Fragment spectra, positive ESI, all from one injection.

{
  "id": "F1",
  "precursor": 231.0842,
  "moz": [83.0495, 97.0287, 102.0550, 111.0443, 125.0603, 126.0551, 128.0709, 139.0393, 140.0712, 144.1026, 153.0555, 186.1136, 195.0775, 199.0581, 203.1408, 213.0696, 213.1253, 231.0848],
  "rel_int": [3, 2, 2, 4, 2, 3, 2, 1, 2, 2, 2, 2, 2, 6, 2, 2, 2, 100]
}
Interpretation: Mass differences fit CH4O to 199.0581. By mass alone: 140.0712 C7H10NO2+, 128.0709 C6H10NO2+, 126.0551 C6H8NO2+, 102.0550 C4H8NO2+. It comes off at 57 s.

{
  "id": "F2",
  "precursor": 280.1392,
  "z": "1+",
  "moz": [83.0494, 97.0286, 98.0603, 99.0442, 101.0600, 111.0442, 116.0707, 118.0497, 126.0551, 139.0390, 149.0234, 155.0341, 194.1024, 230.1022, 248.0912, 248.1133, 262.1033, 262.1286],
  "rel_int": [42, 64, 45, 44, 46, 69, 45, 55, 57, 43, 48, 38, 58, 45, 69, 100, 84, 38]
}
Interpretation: Tentative composition C11H22NO7+. (p = 0.77). It comes off at 60 s.
Annotated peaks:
- m/z 83.0494 C5H7O+ (loss of C6H15NO6)
- m/z 97.0286 C5H5O2+ (loss of C6H17NO5)
- m/z 98.0603 C5H8NO+ (loss of C6H14O6)
- m/z 99.0442 C5H7O2+ (loss of C6H15NO5)
- m/z 101.0600 C5H9O2+ (loss of C6H13NO5)
- m/z 111.0442 C6H7O2+ (loss of C5H15NO5)
- m/z 116.0707 C5H10NO2+ (loss of C6H12O5)
- m/z 118.0497 C4H8NO3+ (loss of C7H14O4)
- m/z 126.0551 C6H8NO2+ (loss of C5H14O5)
- m/z 139.0390 C7H7O3+ (loss of C4H15NO4)
- m/z 149.0234 C8H5O3+ (loss of C3H17NO4)
- m/z 194.1024 C7H16NO5+ (loss of C4H6O2)
- m/z 230.1022 C10H16NO5+ (loss of CH6O2)
- m/z 248.1133 C10H18NO6+ (loss of CH4O)
- m/z 262.1286 C11H20NO6+ (loss of H2O)

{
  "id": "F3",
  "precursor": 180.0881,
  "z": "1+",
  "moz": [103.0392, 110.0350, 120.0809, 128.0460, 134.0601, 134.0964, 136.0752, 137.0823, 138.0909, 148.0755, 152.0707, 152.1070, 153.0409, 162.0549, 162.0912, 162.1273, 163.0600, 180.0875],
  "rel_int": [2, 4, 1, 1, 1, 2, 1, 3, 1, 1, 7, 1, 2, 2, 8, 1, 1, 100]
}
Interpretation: Likely formula C7H9N5O ([M+H]+, ion C7H10N5O+). It comes off at 63 s.

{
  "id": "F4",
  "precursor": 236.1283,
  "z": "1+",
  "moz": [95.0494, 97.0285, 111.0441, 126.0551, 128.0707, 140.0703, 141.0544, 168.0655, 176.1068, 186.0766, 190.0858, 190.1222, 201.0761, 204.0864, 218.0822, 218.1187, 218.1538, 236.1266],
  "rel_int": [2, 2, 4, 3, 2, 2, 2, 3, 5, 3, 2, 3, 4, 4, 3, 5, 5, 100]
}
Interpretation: Mass differences fit H2O to 218.1187, CH2O2 to 190.1222, C2H4O2 to 176.1068, C5H8 to 168.0655. By mass alone: 168.0655 C8H10NO3+, 141.0544 C7H9O3+, 140.0703 C7H10NO2+, 128.0707 C6H10NO2+, 126.0551 C6H8NO2+, 111.0441 C6H7O2+, 97.0285 C5H5O2+, 95.0494 C6H7O+. It comes off at 63 s.

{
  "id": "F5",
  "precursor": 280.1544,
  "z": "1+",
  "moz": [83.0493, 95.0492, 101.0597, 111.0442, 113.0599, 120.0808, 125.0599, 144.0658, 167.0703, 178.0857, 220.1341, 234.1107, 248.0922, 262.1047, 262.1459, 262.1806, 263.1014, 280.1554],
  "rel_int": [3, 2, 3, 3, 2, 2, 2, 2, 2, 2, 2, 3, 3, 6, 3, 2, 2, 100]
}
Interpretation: Tentative composition C15H22NO4+. (p = 0.77). It comes off at 66 s.
Annotated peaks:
- m/z 83.0493 C5H7O+ (loss of C10H15NO3)
- m/z 95.0492 C6H7O+ (loss of C9H15NO3)
- m/z 101.0597 C5H9O2+ (loss of C10H13NO2)
- m/z 111.0442 C6H7O2+ (loss of C9H15NO2)
- m/z 113.0599 C6H9O2+ (loss of C9H13NO2)
- m/z 120.0808 C8H10N+ (loss of C7H12O4)
- m/z 125.0599 C7H9O2+ (loss of C8H13NO2)
- m/z 144.0658 C6H10NO3+ (loss of C9H12O)
- m/z 167.0703 C9H11O3+ (loss of C6H11NO)
- m/z 178.0857 C10H12NO2+ (loss of C5H10O2)
- m/z 220.1341 C13H18NO2+ (loss of C2H4O2)
- m/z 280.1554 C15H22NO4+ (precursor)

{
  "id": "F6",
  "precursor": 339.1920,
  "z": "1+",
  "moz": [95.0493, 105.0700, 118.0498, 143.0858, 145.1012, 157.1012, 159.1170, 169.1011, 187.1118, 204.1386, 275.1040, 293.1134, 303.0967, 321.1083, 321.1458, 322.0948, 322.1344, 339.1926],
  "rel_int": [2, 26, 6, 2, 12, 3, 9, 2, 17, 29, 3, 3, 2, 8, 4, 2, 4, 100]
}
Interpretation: Tentative formulas, best first: C17H27N2O5+ (score 0.80, explains 72%). The first would be C17H26N2O5 as [M+H]+. If C17H27N2O5+: fragment formulas: 204.1386 C13H18NO+, 187.1118 C13H15O+, 169.1011 C13H13+, 159.1170 C12H15+, 157.1012 C12H13+, 145.1012 C11H13+, 143.0858 C11H11+, 118.0498 C4H8NO3+, 105.0700 C8H9+, 95.0493 C6H7O+. It comes off at 67 s.

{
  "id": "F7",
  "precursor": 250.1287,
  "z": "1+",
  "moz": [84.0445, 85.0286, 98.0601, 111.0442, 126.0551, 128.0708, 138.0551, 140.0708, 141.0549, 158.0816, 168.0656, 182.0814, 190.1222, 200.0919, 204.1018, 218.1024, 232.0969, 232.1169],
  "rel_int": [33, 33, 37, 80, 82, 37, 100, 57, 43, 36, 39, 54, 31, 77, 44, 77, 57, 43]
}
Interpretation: Likely formula C10H19NO6 ([M+H]+, ion C10H20NO6+). Class: Organooxygen compounds. (p = 0.90). It comes off at 67 s.
Annotated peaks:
- m/z 84.0445 C4H6NO+ (loss of C6H14O5)
- m/z 85.0286 C4H5O2+ (loss of C6H15NO4)
- m/z 98.0601 C5H8NO+ (loss of C5H12O5)
- m/z 111.0442 C6H7O2+ (loss of C4H13NO4)
- m/z 126.0551 C6H8NO2+ (loss of C4H12O4)
- m/z 128.0708 C6H10NO2+ (loss of C4H10O4)
- m/z 138.0551 C7H8NO2+ (loss of C3H12O4)
- m/z 140.0708 C7H10NO2+ (loss of C3H10O4)
- m/z 141.0549 C7H9O3+ (loss of C3H11NO3)
- m/z 158.0816 C7H12NO3+ (loss of C3H8O3)
- m/z 168.0656 C8H10NO3+ (loss of C2H10O3)
- m/z 182.0814 C9H12NO3+ (loss of CH8O3)
- m/z 200.0919 C9H14NO4+ (loss of CH6O2)
- m/z 218.1024 C9H16NO5+ (loss of CH4O)

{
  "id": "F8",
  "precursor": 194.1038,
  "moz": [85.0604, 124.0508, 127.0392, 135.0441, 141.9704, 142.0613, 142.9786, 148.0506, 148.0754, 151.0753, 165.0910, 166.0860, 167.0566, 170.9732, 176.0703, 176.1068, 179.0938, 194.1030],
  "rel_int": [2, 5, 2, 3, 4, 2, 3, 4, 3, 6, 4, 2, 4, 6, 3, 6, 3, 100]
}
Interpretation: By mass alone: 148.0754 C9H10NO+, 124.0508 C5H6N3O+. It comes off at 68 s.

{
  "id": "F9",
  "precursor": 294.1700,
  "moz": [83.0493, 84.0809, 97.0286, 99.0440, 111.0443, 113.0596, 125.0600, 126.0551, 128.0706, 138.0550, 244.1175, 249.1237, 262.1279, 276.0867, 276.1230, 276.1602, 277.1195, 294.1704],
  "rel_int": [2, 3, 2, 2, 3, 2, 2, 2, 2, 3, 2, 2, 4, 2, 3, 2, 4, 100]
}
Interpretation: Tentative composition C16H24NO4+. (p = 0.80). It comes off at 68 s.
Annotated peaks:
- m/z 83.0493 C5H7O+
- m/z 84.0809 C5H10N+
- m/z 97.0286 C5H5O2+ (loss of C11H19NO2)
- m/z 99.0440 C5H7O2+ (loss of C11H17NO2)
- m/z 111.0443 C6H7O2+ (loss of C10H17NO2)
- m/z 113.0596 C6H9O2+ (loss of C10H15NO2)
- m/z 125.0600 C7H9O2+ (loss of C9H15NO2)
- m/z 126.0551 C6H8NO2+ (loss of C10H16O2)
- m/z 128.0706 C6H10NO2+ (loss of C10H14O2)
- m/z 138.0550 C7H8NO2+ (loss of C9H16O2)
- m/z 276.1602 C16H22NO3+ (loss of H2O)
- m/z 294.1704 C16H24NO4+ (precursor)

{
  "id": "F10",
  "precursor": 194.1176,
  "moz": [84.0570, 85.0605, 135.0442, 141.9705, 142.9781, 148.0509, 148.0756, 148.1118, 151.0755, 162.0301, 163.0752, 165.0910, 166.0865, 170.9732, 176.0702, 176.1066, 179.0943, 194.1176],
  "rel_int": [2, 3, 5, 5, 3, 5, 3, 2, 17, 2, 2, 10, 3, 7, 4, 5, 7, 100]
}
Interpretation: Composition C11H16NO2+; not identified further. This scan alone may not settle the call. (p = 0.98). It comes off at 72 s.
Annotated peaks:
- m/z 135.0442 C8H7O2+ (loss of C3H9N)
- m/z 148.0756 C9H10NO+ (loss of C2H6O)
- m/z 148.1118 C10H14N+ (loss of CH2O2)
- m/z 151.0755 C9H11O2+ (loss of C2H5N)
- m/z 163.0752 C10H11O2+ (loss of CH5N)
- m/z 165.0910 C10H13O2+ (loss of CH3N)
- m/z 166.0865 C9H12NO2+ (loss of C2H4)
- m/z 176.1066 C11H14NO+ (loss of H2O)
- m/z 179.0943 C10H13NO2+•
- m/z 194.1176 C11H16NO2+ (precursor)

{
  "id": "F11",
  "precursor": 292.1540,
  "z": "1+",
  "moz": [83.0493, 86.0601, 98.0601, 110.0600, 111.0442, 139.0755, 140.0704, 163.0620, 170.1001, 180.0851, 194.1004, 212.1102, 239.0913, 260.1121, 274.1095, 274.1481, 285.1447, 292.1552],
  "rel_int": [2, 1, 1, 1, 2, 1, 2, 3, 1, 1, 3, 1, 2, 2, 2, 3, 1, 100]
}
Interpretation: Composition C16H22NO4+; not identified further. This scan alone may not settle the call. (p = 0.94). It comes off at 75 s.
Annotated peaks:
- m/z 83.0493 C5H7O+
- m/z 86.0601 C4H8NO+
- m/z 98.0601 C5H8NO+ (loss of C11H14O3)
- m/z 110.0600 C6H8NO+ (loss of C10H14O3)
- m/z 111.0442 C6H7O2+ (loss of C10H15NO2)
- m/z 139.0755 C8H11O2+ (loss of C8H11NO2)
- m/z 140.0704 C7H10NO2+ (loss of C9H12O2)
- m/z 163.0620 C9H9NO2+•
- m/z 292.1552 C16H22NO4+ (precursor)
Ranked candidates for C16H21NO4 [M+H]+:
- 4-cyano-4-(3,4-dimethoxyphenyl)-5-methylhexanoic acid, COc1ccc(C(C#N)(CCC(=O)O)C(C)C)cc1OC: 0.16
- other: 0.84

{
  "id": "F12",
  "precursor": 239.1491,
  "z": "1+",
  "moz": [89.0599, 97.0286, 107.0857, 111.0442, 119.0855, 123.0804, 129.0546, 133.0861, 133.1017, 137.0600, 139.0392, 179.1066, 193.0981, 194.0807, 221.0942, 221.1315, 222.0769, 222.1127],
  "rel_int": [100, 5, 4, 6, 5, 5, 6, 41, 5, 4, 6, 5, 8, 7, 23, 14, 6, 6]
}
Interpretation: Tentative formulas, best first: C10H23O6+ (score 0.35, explains 52%). By mass alone: 133.0861 C6H13O3+, 89.0599 C4H9O2+. It comes off at 75 s.

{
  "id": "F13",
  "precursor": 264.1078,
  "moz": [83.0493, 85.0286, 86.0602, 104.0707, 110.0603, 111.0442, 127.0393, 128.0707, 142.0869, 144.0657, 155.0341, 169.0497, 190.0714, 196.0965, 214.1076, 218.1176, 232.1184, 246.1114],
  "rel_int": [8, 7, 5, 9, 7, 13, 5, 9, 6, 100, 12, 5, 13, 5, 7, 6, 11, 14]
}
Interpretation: Likely formula C10H17NO7 ([M+H]+, ion C10H18NO7+). This scan alone may not settle the call. (p = 0.83). It comes off at 78 s.
Annotated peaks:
- m/z 83.0493 C5H7O+ (loss of C5H11NO6)
- m/z 85.0286 C4H5O2+ (loss of C6H13NO5)
- m/z 86.0602 C4H8NO+ (loss of C6H10O6)
- m/z 104.0707 C4H10NO2+ (loss of C6H8O5)
- m/z 110.0603 C6H8NO+ (loss of C4H10O6)
- m/z 111.0442 C6H7O2+ (loss of C4H11NO5)
- m/z 127.0393 C6H7O3+ (loss of C4H11NO4)
- m/z 128.0707 C6H10NO2+ (loss of C4H8O5)
- m/z 142.0869 C7H12NO2+ (loss of C3H6O5)
- m/z 144.0657 C6H10NO3+ (loss of C4H8O4)
- m/z 155.0341 C7H7O4+ (loss of C3H11NO3)
- m/z 169.0497 C8H9O4+ (loss of C2H9NO3)
- m/z 190.0714 C7H12NO5+ (loss of C3H6O2)

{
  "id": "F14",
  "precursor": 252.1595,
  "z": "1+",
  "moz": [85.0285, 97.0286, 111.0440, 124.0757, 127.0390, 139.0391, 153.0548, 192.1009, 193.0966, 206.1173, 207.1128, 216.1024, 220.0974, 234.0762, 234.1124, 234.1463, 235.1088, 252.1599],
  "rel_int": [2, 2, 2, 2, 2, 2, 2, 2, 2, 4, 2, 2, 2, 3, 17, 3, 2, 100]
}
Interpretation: Tentative composition C14H22NO3+. It comes off at 82 s.

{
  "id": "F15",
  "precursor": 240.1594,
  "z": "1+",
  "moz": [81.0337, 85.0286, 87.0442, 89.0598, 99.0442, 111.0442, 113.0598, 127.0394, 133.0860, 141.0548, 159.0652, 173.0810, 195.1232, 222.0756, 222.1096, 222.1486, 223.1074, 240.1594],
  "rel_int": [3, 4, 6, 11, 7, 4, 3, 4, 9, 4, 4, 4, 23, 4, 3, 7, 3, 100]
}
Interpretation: Tentative composition C13H22NO3+. This scan alone may not settle the call. (p = 0.80). It comes off at 82 s.
Annotated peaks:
- m/z 81.0337 C5H5O+ (loss of C8H17NO2)
- m/z 85.0286 C4H5O2+ (loss of C9H17NO)
- m/z 87.0442 C4H7O2+ (loss of C9H15NO)
- m/z 99.0442 C5H7O2+ (loss of C8H15NO)
- m/z 111.0442 C6H7O2+ (loss of C7H15NO)
- m/z 113.0598 C6H9O2+ (loss of C7H13NO)
- m/z 127.0394 C6H7O3+ (loss of C7H15N)
- m/z 141.0548 C7H9O3+ (loss of C6H13N)
- m/z 222.1486 C13H20NO2+ (loss of H2O)
- m/z 240.1594 C13H22NO3+ (precursor)

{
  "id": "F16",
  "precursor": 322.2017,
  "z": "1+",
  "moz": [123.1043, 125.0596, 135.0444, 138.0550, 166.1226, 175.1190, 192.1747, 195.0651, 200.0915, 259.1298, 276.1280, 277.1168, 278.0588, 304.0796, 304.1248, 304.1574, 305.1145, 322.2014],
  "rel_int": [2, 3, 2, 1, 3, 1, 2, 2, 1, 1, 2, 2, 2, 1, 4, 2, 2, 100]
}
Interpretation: Tentative composition C18H28NO4+. This scan alone may not settle the call. (p = 0.85). It comes off at 83 s.
Annotated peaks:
- m/z 125.0596 C7H9O2+ (loss of C11H19NO2)
- m/z 135.0444 C8H7O2+ (loss of C10H21NO2)
- m/z 138.0550 C7H8NO2+ (loss of C11H20O2)
- m/z 166.1226 C10H16NO+ (loss of C8H12O3)
- m/z 192.1747 C13H22N+ (loss of C5H6O4)
- m/z 195.0651 C10H11O4+ (loss of C8H17N)
- m/z 200.0915 C9H14NO4+ (loss of C9H14)
- m/z 322.2014 C18H28NO4+ (precursor)

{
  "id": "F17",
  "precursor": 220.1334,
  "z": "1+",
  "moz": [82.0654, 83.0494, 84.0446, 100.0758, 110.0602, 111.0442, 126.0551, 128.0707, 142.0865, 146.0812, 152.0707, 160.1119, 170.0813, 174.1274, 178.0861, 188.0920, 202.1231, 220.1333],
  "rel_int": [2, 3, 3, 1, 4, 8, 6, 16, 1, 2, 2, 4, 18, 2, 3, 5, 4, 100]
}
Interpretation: Likely formula C13H17NO2 ([M+H]+, ion C13H18NO2+). (p = 0.79). It comes off at 84 s.
Annotated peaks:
- m/z 82.0654 C5H8N+ (loss of C8H10O2)
- m/z 83.0494 C5H7O+ (loss of C8H11NO)
- m/z 84.0446 C4H6NO+ (loss of C9H12O)
- m/z 100.0758 C5H10NO+ (loss of C8H8O)
- m/z 110.0602 C6H8NO+ (loss of C7H10O)
- m/z 111.0442 C6H7O2+ (loss of C7H11N)
- m/z 126.0551 C6H8NO2+ (loss of C7H10)
- m/z 128.0707 C6H10NO2+ (loss of C7H8)
- m/z 142.0865 C7H12NO2+ (loss of C6H6)
- m/z 152.0707 C8H10NO2+ (loss of C5H8)
- m/z 160.1119 C11H14N+ (loss of C2H4O2)
- m/z 174.1274 C12H16N+ (loss of CH2O2)
- m/z 178.0861 C10H12NO2+ (loss of C3H6)
- m/z 202.1231 C13H16NO+ (loss of H2O)
- m/z 220.1333 C13H18NO2+ (precursor)

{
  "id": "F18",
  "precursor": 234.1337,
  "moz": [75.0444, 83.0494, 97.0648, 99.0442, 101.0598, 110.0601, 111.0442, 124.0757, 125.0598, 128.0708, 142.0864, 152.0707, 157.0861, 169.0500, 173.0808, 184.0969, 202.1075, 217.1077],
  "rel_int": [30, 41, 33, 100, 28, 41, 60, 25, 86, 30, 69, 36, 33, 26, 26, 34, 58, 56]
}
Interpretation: [M+H]+ of C10H19NO5; a weak lead is N-(4-hydroxy-2,5-dimethoxy-6-methyloxan-3-yl)acetamide, COC1OC(C)C(OC)C(O)C1NC(C)=O or something close to it. Class: Organooxygen compounds. (p = 0.50). It comes off at 85 s.
Annotated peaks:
- m/z 75.0444 C3H7O2+ (loss of C7H13NO3)
- m/z 83.0494 C5H7O+ (loss of C5H13NO4)
- m/z 97.0648 C6H9O+ (loss of C4H11NO4)
- m/z 99.0442 C5H7O2+ (loss of C5H13NO3)
- m/z 101.0598 C5H9O2+ (loss of C5H11NO3)
- m/z 110.0601 C6H8NO+ (loss of C4H12O4)
- m/z 111.0442 C6H7O2+ (loss of C4H13NO3)
- m/z 124.0757 C7H10NO+ (loss of C3H10O4)
- m/z 125.0598 C7H9O2+ (loss of C3H11NO3)
- m/z 128.0708 C6H10NO2+ (loss of C4H10O3)
- m/z 142.0864 C7H12NO2+ (loss of C3H8O3)
- m/z 152.0707 C8H10NO2+ (loss of C2H10O3)
- m/z 157.0861 C8H13O3+ (loss of C2H7NO2)
- m/z 173.0808 C8H13O4+ (loss of C2H7NO)
- m/z 184.0969 C9H14NO3+ (loss of CH6O2)
- m/z 202.1075 C9H16NO4+ (loss of CH4O)
- m/z 217.1077 C10H17O5+ (loss of NH3)

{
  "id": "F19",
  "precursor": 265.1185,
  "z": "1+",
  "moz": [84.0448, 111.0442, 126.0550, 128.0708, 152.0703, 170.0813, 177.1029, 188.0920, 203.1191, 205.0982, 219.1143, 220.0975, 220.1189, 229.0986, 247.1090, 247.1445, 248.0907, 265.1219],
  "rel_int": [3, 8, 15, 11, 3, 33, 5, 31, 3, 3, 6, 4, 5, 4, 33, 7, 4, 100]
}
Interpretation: Mass differences fit H2O to 247.1090, 2 H2O to 229.0986, CH3NO to 220.0975. By mass alone: 170.0813 C8H12NO3+, 128.0708 C6H10NO2+, 126.0550 C6H8NO2+, 111.0442 C6H7O2+, 84.0448 C4H6NO+. It comes off at 85 s.

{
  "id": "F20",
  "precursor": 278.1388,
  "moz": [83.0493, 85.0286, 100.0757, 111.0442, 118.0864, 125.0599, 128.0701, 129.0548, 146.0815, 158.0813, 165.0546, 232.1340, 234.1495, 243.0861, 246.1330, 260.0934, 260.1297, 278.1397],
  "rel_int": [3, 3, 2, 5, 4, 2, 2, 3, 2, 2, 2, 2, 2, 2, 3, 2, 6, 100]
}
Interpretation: Composition C15H20NO4+; not identified further. (p = 0.99). It comes off at 87 s.
Annotated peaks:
- m/z 83.0493 C5H7O+ (loss of C10H13NO3)
- m/z 85.0286 C4H5O2+ (loss of C11H15NO2)
- m/z 100.0757 C5H10NO+ (loss of C10H10O3)
- m/z 111.0442 C6H7O2+ (loss of C9H13NO2)
- m/z 118.0864 C5H12NO2+ (loss of C10H8O2)
- m/z 125.0599 C7H9O2+ (loss of C8H11NO2)
- m/z 128.0701 C6H10NO2+ (loss of C9H10O2)
- m/z 129.0548 C6H9O3+ (loss of C9H11NO)
- m/z 146.0815 C6H12NO3+ (loss of C9H8O)
- m/z 158.0813 C7H12NO3+ (loss of C8H8O)
- m/z 165.0546 C9H9O3+ (loss of C6H11NO)
- m/z 232.1340 C14H18NO2+ (loss of CH2O2)
- m/z 234.1495 C14H20NO2+ (loss of CO2)
- m/z 278.1397 C15H20NO4+ (precursor)

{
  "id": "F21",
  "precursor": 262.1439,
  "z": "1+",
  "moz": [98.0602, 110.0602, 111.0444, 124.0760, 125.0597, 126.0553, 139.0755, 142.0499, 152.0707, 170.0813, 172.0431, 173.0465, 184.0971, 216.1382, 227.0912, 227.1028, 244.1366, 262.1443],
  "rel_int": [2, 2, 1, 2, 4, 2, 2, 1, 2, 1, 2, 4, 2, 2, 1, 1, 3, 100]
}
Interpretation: Tentative composition C15H20NO3+. (p = 0.86). It comes off at 89 s.
Annotated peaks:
- m/z 98.0602 C5H8NO+ (loss of C10H12O2)
- m/z 110.0602 C6H8NO+ (loss of C9H12O2)
- m/z 111.0444 C6H7O2+ (loss of C9H13NO)
- m/z 124.0760 C7H10NO+ (loss of C8H10O2)
- m/z 125.0597 C7H9O2+ (loss of C8H11NO)
- m/z 126.0553 C6H8NO2+ (loss of C9H12O)
- m/z 139.0755 C8H11O2+ (loss of C7H9NO)
- m/z 142.0499 C6H8NO3+ (loss of C9H12)
- m/z 152.0707 C8H10NO2+ (loss of C7H10O)
- m/z 170.0813 C8H12NO3+ (loss of C7H8)
- m/z 173.0465 C10H7NO2+•
- m/z 184.0971 C9H14NO3+ (loss of C6H6)
- m/z 216.1382 C14H18NO+ (loss of CH2O2)
- m/z 262.1443 C15H20NO3+ (precursor)

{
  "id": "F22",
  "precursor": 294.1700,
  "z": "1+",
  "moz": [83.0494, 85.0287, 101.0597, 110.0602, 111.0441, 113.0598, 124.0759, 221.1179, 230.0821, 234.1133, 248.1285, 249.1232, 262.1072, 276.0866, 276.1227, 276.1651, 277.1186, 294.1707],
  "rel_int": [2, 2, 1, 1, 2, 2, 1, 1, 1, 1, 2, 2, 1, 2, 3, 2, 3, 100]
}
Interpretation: Tentative composition C16H24NO4+. This scan alone may not settle the call. (p = 0.79). It comes off at 90 s.
Annotated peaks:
- m/z 83.0494 C5H7O+
- m/z 85.0287 C4H5O2+
- m/z 101.0597 C5H9O2+ (loss of C11H15NO2)
- m/z 110.0602 C6H8NO+ (loss of C10H16O3)
- m/z 111.0441 C6H7O2+ (loss of C10H17NO2)
- m/z 113.0598 C6H9O2+ (loss of C10H15NO2)
- m/z 124.0759 C7H10NO+ (loss of C9H14O3)
- m/z 221.1179 C13H17O3+ (loss of C3H7NO)
- m/z 234.1133 C13H16NO3+ (loss of C3H8O)
- m/z 248.1285 C14H18NO3+ (loss of C2H6O)
- m/z 294.1707 C16H24NO4+ (precursor)

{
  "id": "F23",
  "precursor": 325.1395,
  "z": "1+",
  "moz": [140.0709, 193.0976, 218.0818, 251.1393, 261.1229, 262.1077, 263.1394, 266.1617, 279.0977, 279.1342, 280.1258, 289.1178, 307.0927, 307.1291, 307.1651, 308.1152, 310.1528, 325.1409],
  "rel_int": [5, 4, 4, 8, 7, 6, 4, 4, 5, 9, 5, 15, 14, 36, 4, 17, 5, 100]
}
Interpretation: Likely formula C15H20N2O6 ([M+H]+, ion C15H21N2O6+). (p = 0.73). It comes off at 91 s.
Annotated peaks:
- m/z 140.0709 C7H10NO2+ (loss of C8H11NO4)
- m/z 193.0976 C10H13N2O2+ (loss of C5H8O4)
- m/z 218.0818 C12H12NO3+ (loss of C3H9NO3)
- m/z 251.1393 C13H19N2O3+ (loss of C2H2O3)
- m/z 261.1229 C14H17N2O3+ (loss of CH2O2 + H2O)
- m/z 262.1077 C14H16NO4+ (loss of CH5NO2)
- m/z 263.1394 C14H19N2O3+ (loss of CH2O3)
- m/z 279.0977 C13H15N2O5+ (loss of C2H6O)
- m/z 279.1342 C14H19N2O4+ (loss of CH2O2)
- m/z 289.1178 C15H17N2O4+ (loss of 2 H2O)
- m/z 307.1291 C15H19N2O5+ (loss of H2O)
- m/z 325.1409 C15H21N2O6+ (precursor)

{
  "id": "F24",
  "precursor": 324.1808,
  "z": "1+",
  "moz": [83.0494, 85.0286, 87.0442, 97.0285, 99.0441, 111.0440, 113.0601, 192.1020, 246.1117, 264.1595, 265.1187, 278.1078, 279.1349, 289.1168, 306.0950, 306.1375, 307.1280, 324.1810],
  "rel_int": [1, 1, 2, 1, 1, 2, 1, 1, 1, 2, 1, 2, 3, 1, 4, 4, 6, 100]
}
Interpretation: Tentative composition C17H26NO5+. (p = 0.57). It comes off at 91 s.
Annotated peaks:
- m/z 83.0494 C5H7O+
- m/z 85.0286 C4H5O2+
- m/z 87.0442 C4H7O2+
- m/z 97.0285 C5H5O2+
- m/z 99.0441 C5H7O2+
- m/z 111.0440 C6H7O2+
- m/z 113.0601 C6H9O2+
- m/z 192.1020 C11H14NO2+ (loss of C6H12O3)
- m/z 264.1595 C15H22NO3+ (loss of C2H4O2)
- m/z 324.1810 C17H26NO5+ (precursor)
Ranked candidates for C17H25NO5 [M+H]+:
- C=CCON=C(CCC)C1C(=O)CC(C)(C)C(C(=O)OC)C1=O: 0.10
- other: 0.90

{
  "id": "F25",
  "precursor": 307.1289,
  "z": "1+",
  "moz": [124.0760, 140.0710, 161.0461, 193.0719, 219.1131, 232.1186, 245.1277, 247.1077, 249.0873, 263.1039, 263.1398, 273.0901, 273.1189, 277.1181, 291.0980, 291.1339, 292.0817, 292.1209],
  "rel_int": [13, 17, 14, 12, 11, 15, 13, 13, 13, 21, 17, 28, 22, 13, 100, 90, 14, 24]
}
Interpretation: Composition C15H19N2O5+; not identified further. This scan alone may not settle the call. It comes off at 92 s.

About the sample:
Source given for the study: Ocean Environmental Samples
Acquired on: Q Exactive
Method: Q Exactive
Dataset: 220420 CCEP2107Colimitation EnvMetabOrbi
